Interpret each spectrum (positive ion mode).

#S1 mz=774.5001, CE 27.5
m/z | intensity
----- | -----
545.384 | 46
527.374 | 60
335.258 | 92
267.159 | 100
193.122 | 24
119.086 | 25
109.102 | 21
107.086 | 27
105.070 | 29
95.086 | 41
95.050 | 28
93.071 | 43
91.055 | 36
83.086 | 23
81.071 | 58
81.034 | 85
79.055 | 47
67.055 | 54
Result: Small ions: 119.086 C9H11+, 109.102 C8H13+, 107.086 C8H11+, 105.070 C8H9+, 95.086 C7H11+, 95.050 C6H7O+. No confident formula. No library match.

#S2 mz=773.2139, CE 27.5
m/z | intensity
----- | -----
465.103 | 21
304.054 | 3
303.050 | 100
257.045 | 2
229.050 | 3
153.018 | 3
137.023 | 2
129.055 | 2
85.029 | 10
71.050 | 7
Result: Likely formula C33H40O21 ([M+H]+, ion C33H41O21+). Class: Flavonoids.
Peak formulas, by exact mass: 71.050: C4H7O+ | 85.029: C4H5O2+ | 303.050: C15H11O7+ | 465.103: C21H21O12+
Candidates for C33H40O21 [M+H]+, with the chance of each: CC1OC(OC2C(Oc3c(-c4ccc(O)c(O)c4)oc4cc(OC5OC(CO)C(O)C(O)C5O)cc(O)c4c3=O)OC(CO)C(O)C2O)C(O)C(O)C1O: 0.08 | CC1OC(OCC2OC(Oc3c(-c4ccc(O)cc4)oc4cc(O)c(OC5OC(CO)C(O)C(O)C5O)c(O)c4c3=O)C(O)C(O)C2O)C(O)C(O)C1O: 0.04 | CC1OC(OCC2OC(Oc3cc(O)c4c(=O)c(OC5OC(CO)C(O)C(O)C5O)c(-c5ccc(O)c(O)c5)oc4c3)C(O)C(O)C2O)C(O)C(O)C1O: 0.03 | other: 0.85

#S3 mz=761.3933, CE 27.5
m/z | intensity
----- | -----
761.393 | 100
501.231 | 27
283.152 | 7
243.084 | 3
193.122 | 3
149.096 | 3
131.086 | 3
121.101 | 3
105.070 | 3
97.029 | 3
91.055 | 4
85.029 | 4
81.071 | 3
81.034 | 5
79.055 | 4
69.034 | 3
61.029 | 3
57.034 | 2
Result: Likely formula C35H62O16 ([M+Na]+, ion C35H62NaO16+).
Peak formulas, by exact mass: 57.034: C3H5O+ | 61.029: C2H5O2+ | 69.034: C4H5O+ | 79.055: C6H7+ | 81.034: C5H5O+ | 81.071: C6H9+ | 85.029: C4H5O2+ | 91.055: C7H7+ | 97.029: C5H5O2+ | 105.070: C8H9+ | 121.101: C9H13+ | 131.086: C10H11+ | 149.096: C10H13O+ | 193.122: C12H17O2+ | 243.084: C9H16NaO6+ | 283.152: C13H24NaO5+ | 501.231: C22H38NaO11+ | 761.393: precursor

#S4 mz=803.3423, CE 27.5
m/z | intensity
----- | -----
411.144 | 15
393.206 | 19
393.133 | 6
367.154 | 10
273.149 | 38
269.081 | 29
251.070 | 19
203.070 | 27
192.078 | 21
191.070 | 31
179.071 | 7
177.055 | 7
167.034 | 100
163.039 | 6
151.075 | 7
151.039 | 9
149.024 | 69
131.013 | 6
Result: Small ions: 151.075 C9H11O2+. No confident formula. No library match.

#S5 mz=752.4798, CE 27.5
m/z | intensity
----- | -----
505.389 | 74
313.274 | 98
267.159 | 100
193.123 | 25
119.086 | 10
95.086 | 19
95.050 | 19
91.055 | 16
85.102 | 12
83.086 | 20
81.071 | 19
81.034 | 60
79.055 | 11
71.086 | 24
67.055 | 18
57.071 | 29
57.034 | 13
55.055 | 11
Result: Small ions: 119.086 C9H11+, 95.086 C7H11+, 95.050 C6H7O+. No confident formula. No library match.

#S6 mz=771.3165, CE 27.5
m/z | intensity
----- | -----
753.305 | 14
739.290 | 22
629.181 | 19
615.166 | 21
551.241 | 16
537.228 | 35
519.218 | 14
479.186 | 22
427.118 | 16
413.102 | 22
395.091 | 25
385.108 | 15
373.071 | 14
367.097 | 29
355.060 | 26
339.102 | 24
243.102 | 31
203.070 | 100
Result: Neutral losses: H2O to 753.305, CH4O to 739.290. No confident formula. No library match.

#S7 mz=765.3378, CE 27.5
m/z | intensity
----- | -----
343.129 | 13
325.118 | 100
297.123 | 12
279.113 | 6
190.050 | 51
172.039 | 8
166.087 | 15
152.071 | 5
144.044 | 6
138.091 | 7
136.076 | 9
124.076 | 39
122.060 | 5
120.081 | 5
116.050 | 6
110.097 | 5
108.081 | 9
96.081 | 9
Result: Small ions: 166.087 C9H12NO2+, 138.091 C8H12NO+, 136.076 C8H10NO+, 124.076 C7H10NO+, 122.060 C7H8NO+, 116.050 C8H6N+, 110.097 C7H12N+, 108.081 C7H10N+, 96.081 C6H10N+. No confident formula. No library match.

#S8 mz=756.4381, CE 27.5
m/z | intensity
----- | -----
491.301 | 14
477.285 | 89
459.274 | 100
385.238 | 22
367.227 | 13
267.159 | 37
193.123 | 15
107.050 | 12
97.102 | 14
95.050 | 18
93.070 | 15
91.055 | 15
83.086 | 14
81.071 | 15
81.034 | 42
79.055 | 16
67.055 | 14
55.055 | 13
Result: Small ions: 107.050 C7H7O+, 97.102 C7H13+, 95.050 C6H7O+, 93.070 C7H9+, 91.055 C7H7+. No confident formula. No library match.

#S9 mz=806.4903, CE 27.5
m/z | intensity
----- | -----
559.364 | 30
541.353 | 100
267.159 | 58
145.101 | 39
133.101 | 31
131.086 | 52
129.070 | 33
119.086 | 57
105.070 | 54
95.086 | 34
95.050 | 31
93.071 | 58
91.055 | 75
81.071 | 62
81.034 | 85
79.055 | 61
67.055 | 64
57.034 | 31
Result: Small ions: 145.101 C11H13+, 133.101 C10H13+, 131.086 C10H11+, 129.070 C10H9+, 119.086 C9H11+, 105.070 C8H9+, 95.086 C7H11+. No confident formula. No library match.

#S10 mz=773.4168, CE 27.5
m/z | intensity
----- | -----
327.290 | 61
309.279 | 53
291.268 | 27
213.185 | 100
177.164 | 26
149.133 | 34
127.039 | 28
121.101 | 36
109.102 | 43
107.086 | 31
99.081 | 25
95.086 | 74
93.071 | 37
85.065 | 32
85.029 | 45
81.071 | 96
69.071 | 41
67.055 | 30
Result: Small ions: 149.133 C11H17+, 127.039 C6H7O3+, 121.101 C9H13+, 109.102 C8H13+, 107.086 C8H11+, 99.081 C6H11O+. No confident formula. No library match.

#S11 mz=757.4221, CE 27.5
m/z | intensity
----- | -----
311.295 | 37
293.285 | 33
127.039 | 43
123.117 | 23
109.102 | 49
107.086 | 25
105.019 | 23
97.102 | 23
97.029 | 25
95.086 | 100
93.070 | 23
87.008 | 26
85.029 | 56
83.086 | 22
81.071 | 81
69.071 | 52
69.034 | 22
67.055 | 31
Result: Ion formula probably C35H65O17+.
Peak formulas, by exact mass: 67.055: C5H7+ | 69.034: C4H5O+ | 69.071: C5H9+ | 81.071: C6H9+ | 83.086: C6H11+ | 85.029: C4H5O2+ | 87.008: C3H3O3+ | 93.070: C7H9+ | 95.086: C7H11+ | 97.029: C5H5O2+ | 97.102: C7H13+ | 105.019: C3H5O4+ | 107.086: C8H11+ | 109.102: C8H13+ | 123.117: C9H15+ | 127.039: C6H7O3+ | 293.285: C20H37O+ | 311.295: C20H39O2+

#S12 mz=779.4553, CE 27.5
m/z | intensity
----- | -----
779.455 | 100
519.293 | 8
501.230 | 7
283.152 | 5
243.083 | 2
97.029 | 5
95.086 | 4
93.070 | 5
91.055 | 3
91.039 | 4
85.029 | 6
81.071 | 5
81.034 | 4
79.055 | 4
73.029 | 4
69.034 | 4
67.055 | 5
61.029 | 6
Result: Likely formula C40H68O13 ([M+Na]+, ion C40H68NaO13+).
Peak formulas, by exact mass: 61.029: C2H5O2+ | 67.055: C5H7+ | 69.034: C4H5O+ | 73.029: C3H5O2+ | 79.055: C6H7+ | 81.034: C5H5O+ | 81.071: C6H9+ | 85.029: C4H5O2+ | 91.039: C3H7O3+ | 91.055: C7H7+ | 93.070: C7H9+ | 95.086: C7H11+ | 97.029: C5H5O2+ | 243.083: C9H16NaO6+ | 283.152: C13H24NaO5+ | 501.230: C22H38NaO11+ | 519.293: C27H44NaO8+ | 779.455: precursor

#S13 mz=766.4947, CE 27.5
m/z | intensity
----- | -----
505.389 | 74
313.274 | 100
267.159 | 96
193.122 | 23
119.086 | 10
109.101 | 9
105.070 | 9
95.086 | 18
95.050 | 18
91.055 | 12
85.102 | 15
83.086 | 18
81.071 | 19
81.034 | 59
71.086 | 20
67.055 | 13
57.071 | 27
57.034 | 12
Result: Ion formula probably C38H72NO14+.
Peak formulas, by exact mass: 57.034: C3H5O+ | 57.071: C4H9+ | 67.055: C5H7+ | 71.086: C5H11+ | 81.034: C5H5O+ | 81.071: C6H9+ | 83.086: C6H11+ | 85.102: C6H13+ | 91.055: C7H7+ | 95.050: C6H7O+ | 95.086: C7H11+ | 105.070: C8H9+ | 109.101: C8H13+ | 119.086: C9H11+ | 193.122: C12H17O2+ | 267.159: C15H23O4+ | 313.274: C19H37O3+

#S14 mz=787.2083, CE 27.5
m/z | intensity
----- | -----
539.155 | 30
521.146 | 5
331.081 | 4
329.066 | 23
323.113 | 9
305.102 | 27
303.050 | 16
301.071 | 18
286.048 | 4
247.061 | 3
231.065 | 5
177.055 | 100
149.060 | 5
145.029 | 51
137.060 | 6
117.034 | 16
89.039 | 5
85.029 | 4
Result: Likely formula C37H38O19 ([M+H]+, ion C37H39O19+). Class: Flavonoids.
Peak formulas, by exact mass: 89.039: C7H5+ | 117.034: C8H5O+ | 137.060: C8H9O2+ | 145.029: C9H5O2+ | 149.060: C9H9O2+ | 177.055: C10H9O3+ | 231.065: C13H11O4+ | 301.071: C16H13O6+ | 303.050: C15H11O7+ | 305.102: C16H17O6+ | 323.113: C16H19O7+ | 329.066: C17H13O7+ | 331.081: C17H15O7+ | 521.146: C28H25O10+ | 539.155: C28H27O11+
Candidates for C37H38O19 [M+H]+, with the chance of each: COc1cc(C=CC(=O)OCC2OC(OC3C(Oc4c(-c5ccc(O)c(O)c5)oc5cc(O)cc(O)c5c4=O)OC(C)C(O)C3O)C(O)C(O)C2O)ccc1O: 0.10 | other: 0.90

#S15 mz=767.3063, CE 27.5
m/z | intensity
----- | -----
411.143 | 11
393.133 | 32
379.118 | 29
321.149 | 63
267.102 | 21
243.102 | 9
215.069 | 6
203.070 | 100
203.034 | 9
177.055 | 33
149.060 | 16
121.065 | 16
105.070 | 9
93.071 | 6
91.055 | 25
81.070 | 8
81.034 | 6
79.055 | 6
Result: Small ions: 121.065 C8H9O+, 105.070 C8H9+, 91.055 C7H7+. No confident formula. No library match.

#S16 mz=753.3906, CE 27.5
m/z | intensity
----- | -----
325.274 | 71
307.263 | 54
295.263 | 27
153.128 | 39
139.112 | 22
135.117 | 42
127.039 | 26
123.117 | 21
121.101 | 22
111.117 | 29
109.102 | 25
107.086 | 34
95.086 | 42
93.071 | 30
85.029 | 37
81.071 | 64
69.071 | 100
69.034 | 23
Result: Small ions: 153.128 C10H17O+, 139.112 C9H15O+, 135.117 C10H15+, 127.039 C6H7O3+, 123.117 C9H15+, 121.101 C9H13+, 111.117 C8H15+, 109.102 C8H13+, 107.086 C8H11+, 95.086 C7H11+. No confident formula. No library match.

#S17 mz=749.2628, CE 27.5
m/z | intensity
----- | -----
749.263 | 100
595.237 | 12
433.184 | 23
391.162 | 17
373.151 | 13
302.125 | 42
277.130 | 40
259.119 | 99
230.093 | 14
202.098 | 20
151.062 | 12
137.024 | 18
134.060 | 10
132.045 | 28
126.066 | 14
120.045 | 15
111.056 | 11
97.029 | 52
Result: Small ions: 151.062 C6H7N4O+, 126.066 C5H8N3O+, 111.056 C5H7N2O+. No confident formula. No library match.

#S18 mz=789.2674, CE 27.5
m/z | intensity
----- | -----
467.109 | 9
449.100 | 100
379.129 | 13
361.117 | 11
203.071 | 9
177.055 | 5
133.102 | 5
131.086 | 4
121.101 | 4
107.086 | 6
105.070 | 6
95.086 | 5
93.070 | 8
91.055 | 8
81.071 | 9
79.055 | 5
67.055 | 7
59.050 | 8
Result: Small ions: 107.086 C8H11+, 105.070 C8H9+, 93.070 C7H9+, 91.055 C7H7+. No confident formula. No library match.

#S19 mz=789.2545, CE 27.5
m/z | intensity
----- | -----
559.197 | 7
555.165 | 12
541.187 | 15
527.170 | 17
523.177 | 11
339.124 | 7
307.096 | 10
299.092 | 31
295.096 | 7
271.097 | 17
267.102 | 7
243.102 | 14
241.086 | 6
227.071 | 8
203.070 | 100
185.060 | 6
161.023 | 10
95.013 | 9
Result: Ion formula probably C45H41O13+.
Peak formulas, by exact mass: 95.013: C5H3O2+ | 161.023: C9H5O3+ | 185.060: C12H9O2+ | 203.070: C12H11O3+ | 227.071: C14H11O3+ | 241.086: C15H13O3+ | 243.102: C15H15O3+ | 267.102: C17H15O3+ | 271.097: C16H15O4+ | 299.092: C17H15O5+ | 339.124: C20H19O5+ | 523.177: C32H27O7+ | 527.170: C31H27O8+ | 541.187: C32H29O8+ | 555.165: C32H27O9+ | 559.197: C32H31O9+

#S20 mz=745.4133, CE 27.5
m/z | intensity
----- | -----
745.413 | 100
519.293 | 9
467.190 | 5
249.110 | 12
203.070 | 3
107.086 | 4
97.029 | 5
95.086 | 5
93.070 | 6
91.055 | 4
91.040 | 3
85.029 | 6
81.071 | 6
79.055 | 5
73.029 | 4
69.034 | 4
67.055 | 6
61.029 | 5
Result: Likely formula C39H62O12 ([M+Na]+, ion C39H62NaO12+).
Peak formulas, by exact mass: 61.029: C2H5O2+ | 67.055: C5H7+ | 69.034: C4H5O+ | 73.029: C3H5O2+ | 79.055: C6H7+ | 81.071: C6H9+ | 85.029: C4H5O2+ | 91.040: C3H7O3+ | 91.055: C7H7+ | 93.070: C7H9+ | 95.086: C7H11+ | 97.029: C5H5O2+ | 107.086: C8H11+ | 203.070: C12H11O3+ | 249.110: C12H18NaO4+ | 467.190: C21H32NaO10+ | 519.293: C27H44NaO8+ | 745.413: precursor

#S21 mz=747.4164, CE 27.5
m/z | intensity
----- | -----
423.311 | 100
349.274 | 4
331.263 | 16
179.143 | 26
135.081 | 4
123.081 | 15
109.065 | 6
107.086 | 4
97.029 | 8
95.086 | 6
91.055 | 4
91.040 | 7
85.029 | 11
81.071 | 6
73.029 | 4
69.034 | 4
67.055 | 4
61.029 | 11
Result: Ion formula probably C37H63O15+.
Peak formulas, by exact mass: 61.029: C2H5O2+ | 67.055: C5H7+ | 69.034: C4H5O+ | 73.029: C3H5O2+ | 81.071: C6H9+ | 85.029: C4H5O2+ | 91.040: C3H7O3+ | 95.086: C7H11+ | 97.029: C5H5O2+ | 107.086: C8H11+ | 109.065: C7H9O+ | 123.081: C8H11O+ | 179.143: C12H19O+ | 331.263: C22H35O2+ | 423.311: C25H43O5+

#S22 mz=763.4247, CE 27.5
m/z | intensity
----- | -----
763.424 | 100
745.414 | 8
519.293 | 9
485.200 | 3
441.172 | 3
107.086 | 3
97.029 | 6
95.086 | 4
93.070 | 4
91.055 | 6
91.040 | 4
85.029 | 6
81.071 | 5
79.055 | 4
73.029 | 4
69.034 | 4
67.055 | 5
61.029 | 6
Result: Neutral losses: H2O to 745.414. Small ions: 107.086 C8H11+, 93.070 C7H9+, 91.055 C7H7+. No confident formula. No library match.

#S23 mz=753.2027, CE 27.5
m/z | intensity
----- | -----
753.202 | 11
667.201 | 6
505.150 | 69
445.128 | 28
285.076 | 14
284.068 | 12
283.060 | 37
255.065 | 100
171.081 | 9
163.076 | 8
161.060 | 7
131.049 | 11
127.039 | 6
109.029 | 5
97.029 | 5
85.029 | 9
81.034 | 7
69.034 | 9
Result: Candidate ion formulas, none certain: C37H37O17+ (score 0.90, explains 85%). If right, neutral C37H36O17, [M+H]+. Under C37H37O17+: assigned ions: 505.150 C28H25O9+, 445.128 C26H21O7+, 285.076 C16H13O5+, 283.060 C16H11O5+, 255.065 C15H11O4+, 171.081 C12H11O+, 163.076 C10H11O2+, 161.060 C10H9O2+, 131.049 C9H7O+, 127.039 C6H7O3+, 109.029 C6H5O2+, 97.029 C5H5O2+, 85.029 C4H5O2+, 81.034 C5H5O+, 69.034 C4H5O+. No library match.

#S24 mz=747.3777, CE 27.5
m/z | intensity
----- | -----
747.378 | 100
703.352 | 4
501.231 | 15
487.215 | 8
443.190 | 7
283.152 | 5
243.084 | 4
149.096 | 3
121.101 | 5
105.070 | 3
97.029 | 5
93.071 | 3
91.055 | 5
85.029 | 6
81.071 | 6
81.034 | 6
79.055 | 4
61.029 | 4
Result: Likely formula C34H60O16 ([M+Na]+, ion C34H60NaO16+).
Peak formulas, by exact mass: 61.029: C2H5O2+ | 79.055: C6H7+ | 81.034: C5H5O+ | 81.071: C6H9+ | 85.029: C4H5O2+ | 91.055: C7H7+ | 93.071: C7H9+ | 97.029: C5H5O2+ | 105.070: C8H9+ | 121.101: C9H13+ | 149.096: C10H13O+ | 243.084: C9H16NaO6+ | 283.152: C13H24NaO5+ | 443.190: C19H32NaO10+ | 487.215: C21H36NaO11+ | 501.231: C22H38NaO11+ | 703.352: C32H56NaO15+ loss of C2H4O | 747.378: precursor

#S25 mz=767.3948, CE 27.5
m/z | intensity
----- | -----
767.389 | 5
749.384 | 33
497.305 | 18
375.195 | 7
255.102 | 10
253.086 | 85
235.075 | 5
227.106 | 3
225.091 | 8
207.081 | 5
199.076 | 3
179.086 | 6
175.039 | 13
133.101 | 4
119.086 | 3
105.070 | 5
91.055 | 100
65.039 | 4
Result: Neutral losses: H2O to 749.384. Small ions: 91.055 C7H7+. No confident formula. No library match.

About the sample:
Organism listed for the study: Amorpha fruticosa
MS platform: Q Exactive
Data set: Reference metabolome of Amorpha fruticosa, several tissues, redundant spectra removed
